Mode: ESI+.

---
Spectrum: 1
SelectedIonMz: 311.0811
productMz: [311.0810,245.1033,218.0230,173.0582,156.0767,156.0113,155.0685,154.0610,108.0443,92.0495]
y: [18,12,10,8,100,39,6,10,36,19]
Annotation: Likely Sulfadimethoxine, COc1cc(NS(=O)(=O)c2ccc(N)cc2)nc(OC)n1 (C12H14N4O4S, [M+H]+). Likely class: Benzene and substituted derivatives. Estimated probability 0.79. It comes off at 4.5 min.
Peak formulas, by exact mass: 92.0495 C6H6N+ from *c1ccc(N)cc1; 108.0443 C6H6NO+; 154.0610 C6H8N3O2+ from *Nc1cc(OC)nc(OC)n1; 156.0113 C6H6NO2S+ from *S(=O)(=O)c1ccc(N)cc1; 156.0767 C6H10N3O2+ from *Nc1cc(OC)nc(OC)n1; 218.0230 C6H8N3O4S+ from *S(=O)(=O)Nc1cc(OC)nc(OC)n1; 245.1033 C12H13N4O2+ loss of H2O2S; 311.0810 C12H15N4O4S+ precursor
Structure candidates for C12H14N4O4S [M+H]+, most likely first: Sulfadimethoxine, COc1cc(NS(=O)(=O)c2ccc(N)cc2)nc(OC)n1, p=0.79; sulphamoprine, COc1cc(OC)nc(NS(=O)(=O)c2ccc(N)cc2)n1, p=0.09; Sulfadoxine, COc1ncnc(NS(=O)(=O)c2ccc(N)cc2)c1OC, p=0.05; none of these, p=0.07

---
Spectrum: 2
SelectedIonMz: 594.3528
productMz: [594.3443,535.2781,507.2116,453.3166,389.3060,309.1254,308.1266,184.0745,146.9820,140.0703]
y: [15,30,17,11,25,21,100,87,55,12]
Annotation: C30H54NNaO7P+; most likely C30H54NO7P as [M+Na]+. No structure assigned. Likely class: Glycerophospholipids. Estimated probability 0.76. It comes off at 7.3 min.
Peak formulas, by exact mass: 140.0703 C7H10NO2+; 146.9820 C2H5NaO4P+; 389.3060 C25H41O3+; 535.2781 C27H45NaO7P+ loss of C3H9N

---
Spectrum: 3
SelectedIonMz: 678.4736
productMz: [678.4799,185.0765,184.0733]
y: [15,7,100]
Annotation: C35H69NO9P+; most likely C35H68NO9P as [M+H]+. No structure assigned. Likely class: Glycerophospholipids. Estimated probability 0.79. It comes off at 8.5 min.

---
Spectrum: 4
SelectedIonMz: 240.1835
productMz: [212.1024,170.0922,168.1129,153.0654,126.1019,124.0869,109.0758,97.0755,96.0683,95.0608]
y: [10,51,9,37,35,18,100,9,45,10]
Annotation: Low-mass fragments fit 168.1129 C8H14N3O+, 124.0869 C6H10N3+, 109.0758 C6H9N2+, 95.0608 C5H7N2+. It comes off at 6.2 min.

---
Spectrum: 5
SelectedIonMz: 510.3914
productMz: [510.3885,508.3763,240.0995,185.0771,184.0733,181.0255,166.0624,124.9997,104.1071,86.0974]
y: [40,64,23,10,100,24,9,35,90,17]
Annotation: C26H57NO6P+; most likely C26H56NO6P as [M+H]+. No structure assigned. Likely class: Glycerophospholipids. Estimated probability 0.98. It comes off at 7.8 min.
Peak formulas, by exact mass: 86.0974 C5H12N+; 104.1071 C5H14NO+; 124.9997 C2H6O4P+; 166.0624 C5H13NO3P+; 181.0255 C5H10O5P+; 240.0995 C8H19NO5P+; 510.3885 C26H57NO6P+ precursor

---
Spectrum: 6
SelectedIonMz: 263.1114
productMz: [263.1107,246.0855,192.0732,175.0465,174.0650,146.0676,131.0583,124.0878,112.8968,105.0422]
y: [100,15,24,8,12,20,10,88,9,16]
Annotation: [M+Na]+ of C10H16N4O3; best candidate, uncertain: Anserine, Cn1cncc1CC(NC(=O)CCN)C(=O)O. Likely class: Peptidomimetics. Estimated probability 0.58. It comes off at 0.2 min.
Peak formulas, by exact mass: 105.0422 C4H6N2Na+ loss of C6H10N2O3; 124.0878 C6H10N3+ loss of C4H6NNaO3; 131.0583 C6H8N2Na+ loss of C4H8N2O3; 246.0855 C10H13N3NaO3+ loss of NH3; 263.1107 C10H16N4NaO3+ precursor
Structure candidates for C10H16N4O3 [M+Na]+, most likely first: Anserine, Cn1cncc1CC(NC(=O)CCN)C(=O)O, p=0.58; Balenine, Cn1cnc(CC(NC(=O)CCN)C(=O)O)c1, p=0.21; 2-(3-aminopropanoylamino)-3-(1H-imidazol-5-yl)butanoic acid, CC(c1cnc[nH]1)C(NC(=O)CCN)C(=O)O, p=0.04; none of these, p=0.17

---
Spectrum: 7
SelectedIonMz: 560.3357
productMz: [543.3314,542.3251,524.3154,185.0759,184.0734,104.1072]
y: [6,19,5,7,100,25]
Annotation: C28H51NO8P+; most likely C28H50NO8P as [M+H]+. No structure assigned. Likely class: Glycerophospholipids. Estimated probability 0.99. It comes off at 5.9 min.
Peak formulas, by exact mass: 104.1072 C5H14NO+; 524.3154 C28H47NO6P+ loss of 2 H2O; 542.3251 C28H49NO7P+ loss of H2O

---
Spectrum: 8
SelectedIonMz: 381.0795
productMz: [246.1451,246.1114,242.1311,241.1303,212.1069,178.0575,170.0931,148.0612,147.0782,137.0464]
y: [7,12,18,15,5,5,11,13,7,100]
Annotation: Ion formula probably C15H18NaO10+. A better scan would help confirm this. Some main peaks are unassigned, so the spectrum may be mixed. It comes off at 0.3 min.

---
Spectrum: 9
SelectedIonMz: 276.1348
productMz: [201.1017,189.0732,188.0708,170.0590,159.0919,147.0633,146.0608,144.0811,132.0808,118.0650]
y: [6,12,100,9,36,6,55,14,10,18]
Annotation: Likely Alanyl-tryptophan, CC(N)C(=O)NC(Cc1c[nH]c2ccccc12)C(=O)O or a close isomer (C14H17N3O3, [M+H]+). Likely class: Carboxylic acids and derivatives. Estimated probability 0.71. It comes off at 3.0 min.
Peak formulas, by exact mass: 118.0650 C8H8N+ loss of C6H10N2O3; 132.0808 C9H10N+ loss of C5H8N2O3; 144.0811 C10H10N+ loss of C4H8N2O3; 146.0608 C9H8NO+ loss of C5H10N2O2; 159.0919 C10H11N2+ loss of C4H7NO3; 188.0708 C11H10NO2+ loss of C3H8N2O; 201.1017 C12H13N2O+ loss of C2H5NO2
Structure candidates for C14H17N3O3 [M+H]+, most likely first: Alanyl-tryptophan, CC(N)C(=O)NC(Cc1c[nH]c2ccccc12)C(=O)O, p=0.71; none of these, p=0.29

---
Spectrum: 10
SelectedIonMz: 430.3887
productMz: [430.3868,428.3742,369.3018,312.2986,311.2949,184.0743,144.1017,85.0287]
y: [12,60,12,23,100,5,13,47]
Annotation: Ion formula probably C25H52NO4+. Estimated probability 0.69. It comes off at 8.1 min.
Peak formulas, by exact mass: 85.0287 C4H5O2+; 144.1017 C7H14NO2+; 311.2949 C20H39O2+ loss of C5H13NO2; 430.3868 C25H52NO4+ precursor
Structure candidates for C25H52NO4 [M]+, most likely first: bis(2-hydroxyethyl)-methyl-(2-octadecanoyloxyethyl)azanium, CCCCCCCCCCCCCCCCCC(=O)OCC[N+](C)(CCO)CCO, p=0.21; none of these, p=0.79

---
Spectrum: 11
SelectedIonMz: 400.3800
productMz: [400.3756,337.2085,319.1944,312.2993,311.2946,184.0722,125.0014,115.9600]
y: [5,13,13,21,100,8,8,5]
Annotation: Composition C24H50NO3+; not identified further. A better scan would help confirm this. Estimated probability 0.97. It comes off at 8.3 min.
Peak formulas, by exact mass: 311.2946 C20H39O2+ loss of C4H11NO; 400.3756 C24H50NO3+ precursor
Structure candidates for C24H50NO3 [M]+, most likely first: 2-hydroxyethyl-dimethyl-(2-octadecanoyloxyethyl)azanium, CCCCCCCCCCCCCCCCCC(=O)OCC[N+](C)(C)CCO, p=0.42; none of these, p=0.58

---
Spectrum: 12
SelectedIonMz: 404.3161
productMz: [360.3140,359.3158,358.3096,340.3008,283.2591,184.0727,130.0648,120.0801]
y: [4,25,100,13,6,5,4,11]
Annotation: C25H42NO3+; most likely C25H41NO3 as [M+H]+. No structure assigned. Estimated probability 0.86. It comes off at 7.6 min.
Peak formulas, by exact mass: 120.0801 C8H10N+; 130.0648 C9H8N+; 340.3008 C24H38N+ loss of CH2O2 + H2O; 358.3096 C24H40NO+ loss of CH2O2

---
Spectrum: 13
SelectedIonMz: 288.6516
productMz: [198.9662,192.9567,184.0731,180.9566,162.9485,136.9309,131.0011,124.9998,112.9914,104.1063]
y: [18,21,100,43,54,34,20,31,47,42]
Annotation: No confident match or formula. It comes off at 6.9 min.

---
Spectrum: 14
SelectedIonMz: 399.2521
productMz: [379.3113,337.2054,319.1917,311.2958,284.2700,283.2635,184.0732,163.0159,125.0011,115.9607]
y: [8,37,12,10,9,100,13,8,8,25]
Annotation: Ion formula probably C18H40O7P+. A better scan would help confirm this. Some main peaks are unassigned, so the spectrum may be mixed. It comes off at 7.4 min.

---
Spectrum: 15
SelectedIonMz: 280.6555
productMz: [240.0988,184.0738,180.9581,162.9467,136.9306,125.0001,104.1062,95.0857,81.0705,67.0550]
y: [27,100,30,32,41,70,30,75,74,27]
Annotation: Reads as inorganic or metal-containing ion. A better scan would help confirm this. Estimated probability 0.78. It comes off at 7.1 min.

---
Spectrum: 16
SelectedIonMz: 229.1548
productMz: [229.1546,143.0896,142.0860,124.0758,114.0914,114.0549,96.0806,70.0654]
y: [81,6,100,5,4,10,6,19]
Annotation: [M]+ of C11H21N2O3; best candidate, uncertain: Tmap, CC(C(=O)N1CCCC1C(=O)[O-])[N+](C)(C)C. Estimated probability 0.69. It comes off at 0.5 min.
Peak formulas, by exact mass: 70.0654 C4H8N+ loss of C7H13NO3; 96.0806 C6H10N+ loss of C5H11NO3; 114.0549 C5H8NO2+ loss of C6H13NO; 114.0914 C6H12NO+ loss of C5H9NO2; 124.0758 C7H10NO+ loss of C4H11NO2; 142.0860 C7H12NO2+ loss of C4H9NO; 229.1546 C11H21N2O3+ precursor
Structure candidates, most likely first: Tmap, CC(C(=O)N1CCCC1C(=O)[O-])[N+](C)(C)C as [M]+, p=0.69; C[N+](C)(C)CCC(=O)N1CCCC1C(=O)O as [M]+ (in silico), p=0.03; none of these, p=0.28

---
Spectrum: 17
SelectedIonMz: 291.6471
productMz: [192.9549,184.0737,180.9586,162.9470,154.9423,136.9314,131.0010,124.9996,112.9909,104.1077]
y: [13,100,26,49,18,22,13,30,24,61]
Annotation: Not annotated. It comes off at 6.9 min.

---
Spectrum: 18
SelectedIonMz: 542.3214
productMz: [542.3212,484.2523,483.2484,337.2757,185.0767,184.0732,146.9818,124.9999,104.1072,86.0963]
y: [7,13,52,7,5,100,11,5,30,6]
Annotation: Ion formula probably C26H50NNaO7P+. Likely class: Glycerophospholipids. Estimated probability 0.87. It comes off at 6.8 min.
Peak formulas, by exact mass: 86.0963 C5H12N+; 104.1072 C5H14NO+; 146.9818 C2H5NaO4P+; 483.2484 C23H41NaO7P+ loss of C3H9N; 542.3212 C26H50NNaO7P+ precursor

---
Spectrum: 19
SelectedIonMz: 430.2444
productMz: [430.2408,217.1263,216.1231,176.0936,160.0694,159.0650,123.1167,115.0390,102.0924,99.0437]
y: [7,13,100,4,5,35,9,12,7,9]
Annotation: Likely COC(=O)CCC(=O)OCCN1C(C)(C)CC(OC(=O)CCC(=O)OC)CC1(C)C (C21H35NO8, [M+H]+). Likely class: Carboxylic acids and derivatives. Estimated probability 0.78. It comes off at 4.1 min.
Peak formulas, by exact mass: 99.0437 C5H7O2+; 115.0390 C5H7O3+ from *C(=O)CCC(=O)OC; 123.1167 C9H15+; 159.0650 C7H11O4+ from *CCOC(=O)CCC(=O)OC; 216.1231 C10H18NO4+; 430.2408 C21H36NO8+ precursor
Structure candidates for C21H35NO8 [M+H]+, most likely first: COC(=O)CCC(=O)OCCN1C(C)(C)CC(OC(=O)CCC(=O)OC)CC1(C)C, p=0.78; none of these, p=0.22

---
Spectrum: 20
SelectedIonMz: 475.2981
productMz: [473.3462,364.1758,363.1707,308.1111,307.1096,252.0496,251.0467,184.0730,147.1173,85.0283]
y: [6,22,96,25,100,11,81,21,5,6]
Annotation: C28H44O4P+; most likely C28H43O4P as [M+H]+. No structure assigned. Likely class: Organic phosphoric acids and derivatives. Estimated probability 0.89. It comes off at 8.4 min.
Peak formulas, by exact mass: 147.1173 C11H15+; 251.0467 C12H12O4P+; 307.1096 C16H20O4P+ loss of C12H24; 363.1707 C20H28O4P+ loss of C8H16
Structure candidates for C28H43O4P [M+H]+, most likely first: bis(2,4-ditert-butylphenyl) hydrogen phosphate, CC(C)(C)c1ccc(OP(=O)(O)Oc2ccc(C(C)(C)C)cc2C(C)(C)C)c(C(C)(C)C)c1, p=0.30; bis(2,6-ditert-butylphenyl) hydrogen phosphate, CC(C)(C)c1cccc(C(C)(C)C)c1OP(=O)(O)Oc1c(C(C)(C)C)cccc1C(C)(C)C, p=0.07; CC(C)(C)CC(C)(C)c1ccc(OP(=O)(O)Oc2ccc(C(C)(C)CC(C)(C)C)cc2)cc1, p=0.04; bis(3,5-ditert-butylphenyl) hydrogen phosphate, CC(C)(C)c1cc(OP(=O)(O)Oc2cc(C(C)(C)C)cc(C(C)(C)C)c2)cc(C(C)(C)C)c1, p=0.03; none of these, p=0.56

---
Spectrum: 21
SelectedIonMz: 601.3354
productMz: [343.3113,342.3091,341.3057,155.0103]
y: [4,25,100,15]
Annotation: Probably LPI 18:0, C27H53O12P, as [M+H]+. Estimated probability 0.78. It comes off at 7.5 min.
Peak formulas, by exact mass: 155.0103 C3H8O5P+; 341.3057 C21H41O3+

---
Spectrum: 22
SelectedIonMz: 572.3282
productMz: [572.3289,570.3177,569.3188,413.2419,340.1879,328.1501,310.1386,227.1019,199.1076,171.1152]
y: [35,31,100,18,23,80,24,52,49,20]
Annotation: No confident match or formula. It comes off at 4.0 min.

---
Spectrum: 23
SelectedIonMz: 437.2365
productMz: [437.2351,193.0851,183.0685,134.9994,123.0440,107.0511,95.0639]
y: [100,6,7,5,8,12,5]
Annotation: Composition C18H38NaO10+; not identified further. This ion alone may not settle the call. It comes off at 3.6 min.

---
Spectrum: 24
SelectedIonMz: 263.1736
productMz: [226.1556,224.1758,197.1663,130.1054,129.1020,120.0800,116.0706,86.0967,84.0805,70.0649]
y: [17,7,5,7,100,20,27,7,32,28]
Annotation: Low-mass fragments fit 129.1020 C6H13N2O+, 116.0706 C5H10NO2+, 86.0967 C5H12N+, 84.0805 C5H10N+, 70.0649 C4H8N+. Often a marker: 84.0805 (lysine or pipecolate immonium), 70.0649 (proline immonium); isomers are possible. It comes off at 3.3 min.

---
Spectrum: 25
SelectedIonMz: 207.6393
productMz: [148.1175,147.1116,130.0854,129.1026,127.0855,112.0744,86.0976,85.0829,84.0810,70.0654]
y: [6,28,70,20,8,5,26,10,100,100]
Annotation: Unassigned. It comes off at 0.7 min.

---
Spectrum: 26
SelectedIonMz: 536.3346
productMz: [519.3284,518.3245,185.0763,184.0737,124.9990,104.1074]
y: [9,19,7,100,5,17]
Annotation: C26H51NO8P+; most likely C26H50NO8P as [M+H]+. No structure assigned. Likely class: Glycerophospholipids. Estimated probability 0.80. It comes off at 5.9 min.
Peak formulas, by exact mass: 104.1074 C5H14NO+; 124.9990 C2H6O4P+; 518.3245 C26H49NO7P+ loss of H2O

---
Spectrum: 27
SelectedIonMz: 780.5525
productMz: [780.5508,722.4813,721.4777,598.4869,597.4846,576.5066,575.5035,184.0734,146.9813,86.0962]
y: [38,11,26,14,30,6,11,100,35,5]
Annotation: Ion formula probably C42H80NNaO8P+. Likely class: Glycerophospholipids. Estimated probability 0.62. It comes off at 8.6 min.
Peak formulas, by exact mass: 86.0962 C5H12N+; 146.9813 C2H5NaO4P+; 575.5035 C37H67O4+; 721.4777 C39H71NaO8P+ loss of C3H9N; 780.5508 C42H80NNaO8P+ precursor

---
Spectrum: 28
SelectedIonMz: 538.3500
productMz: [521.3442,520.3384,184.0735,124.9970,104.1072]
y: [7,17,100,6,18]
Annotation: Probably LPC 18:1;O, C26H52NO8P, as [M+H]+. Estimated probability 0.89. It comes off at 6.0 min.
Peak formulas, by exact mass: 104.1072 C5H14NO+; 520.3384 C26H51NO7P+ loss of H2O

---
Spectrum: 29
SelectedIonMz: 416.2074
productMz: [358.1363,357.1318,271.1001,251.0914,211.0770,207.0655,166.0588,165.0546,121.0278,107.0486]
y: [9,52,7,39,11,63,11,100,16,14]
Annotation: Ion formula probably C23H30NO6+. Estimated probability 0.55. It comes off at 4.2 min.
Peak formulas, by exact mass: 107.0486 C7H7O+; 121.0278 C7H5O2+; 165.0546 C9H9O3+; 207.0655 C11H11O4+; 251.0914 C13H15O5+ loss of C10H15NO

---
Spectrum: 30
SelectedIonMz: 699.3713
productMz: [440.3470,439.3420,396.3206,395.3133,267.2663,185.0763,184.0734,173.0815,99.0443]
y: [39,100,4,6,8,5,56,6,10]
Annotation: Candidate ion formulas, none certain: C41H49F2N4O4+, score 0.47. Low-mass fragments fit 99.0443 C5H7O2+. It comes off at 7.9 min.

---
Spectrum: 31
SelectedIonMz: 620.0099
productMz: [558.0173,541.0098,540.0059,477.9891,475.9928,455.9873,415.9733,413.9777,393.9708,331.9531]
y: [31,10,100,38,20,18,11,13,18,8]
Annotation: Reads as inorganic or metal-containing ion. Estimated probability 0.80. It comes off at 4.3 min.

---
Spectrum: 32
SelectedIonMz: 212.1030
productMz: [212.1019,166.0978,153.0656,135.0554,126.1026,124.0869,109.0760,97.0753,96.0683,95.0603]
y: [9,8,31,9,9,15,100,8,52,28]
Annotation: Likely N-Acetyl-3-methylhistidine, CC(=O)NC(Cc1cncn1C)C(=O)O (C9H13N3O3, [M+H]+). Likely class: Carboxylic acids and derivatives. Estimated probability 0.78. It comes off at 0.2 min.
Peak formulas, by exact mass: 95.0603 C5H7N2+ from *Cc1cncn1C; 97.0753 C5H9N2+ from *Cc1cncn1C; 109.0760 C6H9N2+ loss of C3H5NO3; 124.0869 C6H10N3+ loss of C3H4O3; 126.1026 C6H12N3+ loss of C3H2O3; 135.0554 C7H7N2O+ loss of C2H7NO2; 153.0656 C7H9N2O2+ from *C(Cc1cncn1C)C(=O)O; 166.0978 C8H12N3O+ loss of CH2O2; 212.1019 C9H14N3O3+ precursor
Structure candidates for C9H13N3O3 [M+H]+, most likely first: N-Acetyl-3-methylhistidine, CC(=O)NC(Cc1cncn1C)C(=O)O, p=0.78; N-Acetyl-1-methyl-histidine, CC(=O)NC(Cc1cn(C)cn1)C(=O)O, p=0.03; none of these, p=0.19

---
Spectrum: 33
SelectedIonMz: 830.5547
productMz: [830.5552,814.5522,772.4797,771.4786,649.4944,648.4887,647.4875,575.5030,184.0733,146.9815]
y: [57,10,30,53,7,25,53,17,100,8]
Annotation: Ion formula probably C42H82NNaO11P+. Estimated probability 0.81. It comes off at 8.0 min.
Peak formulas, by exact mass: 146.9815 C2H5NaO4P+; 771.4786 C39H73NaO11P+ loss of C3H9N; 830.5552 C42H82NNaO11P+ precursor

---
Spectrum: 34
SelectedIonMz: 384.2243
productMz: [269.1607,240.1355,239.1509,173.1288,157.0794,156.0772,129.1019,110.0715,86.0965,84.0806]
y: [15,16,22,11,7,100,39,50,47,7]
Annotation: C17H30N5O5+; most likely C17H29N5O5 as [M+H]+. No structure assigned. Estimated probability 0.84. It comes off at 3.2 min.
Peak formulas, by exact mass: 84.0806 C5H10N+; 86.0965 C5H12N+; 110.0715 C5H8N3+; 129.1019 C6H13N2O+; 156.0772 C6H10N3O2+; 173.1288 C8H17N2O2+; 239.1509 C11H19N4O2+ loss of C6H11NO3; 240.1355 C13H20O4+•; 269.1607 C12H21N4O3+ loss of C5H9NO2
Structure candidates for C17H29N5O5 [M+H]+, most likely first: CC(C)CC(NC(=O)C(N)C(C)CO)C(=O)NC(Cc1cnc[nH]1)C(=O)O (in silico), p=0.14; CCC(C)C(NC(=O)C(N)C(C)CO)C(=O)NC(Cc1cnc[nH]1)C(=O)O (in silico), p=0.04; none of these, p=0.82

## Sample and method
Source given for the study: food metagenome
MS platform: maXis
Study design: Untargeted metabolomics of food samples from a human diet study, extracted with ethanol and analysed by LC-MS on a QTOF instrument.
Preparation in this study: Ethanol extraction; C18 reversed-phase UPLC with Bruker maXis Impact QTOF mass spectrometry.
Extract: ethanol
Material: food
Method: C18 RP-UPLC, Bruker maXis Impact QTOF
Project: ONR - Human Diet - QTOF
